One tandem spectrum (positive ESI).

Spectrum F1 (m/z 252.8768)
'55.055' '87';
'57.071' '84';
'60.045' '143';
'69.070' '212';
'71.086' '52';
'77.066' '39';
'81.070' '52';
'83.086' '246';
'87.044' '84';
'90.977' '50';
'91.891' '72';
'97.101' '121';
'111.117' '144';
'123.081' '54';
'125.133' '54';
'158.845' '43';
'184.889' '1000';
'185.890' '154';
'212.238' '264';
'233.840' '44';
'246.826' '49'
Unassigned. It comes off at 6.7 min.

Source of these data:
Source: Homo sapiens
Mass spectrometer: Q Exactive
Run details: material: serum
Title: U19 T1000 Serum Untargeted Metabolomics
Repository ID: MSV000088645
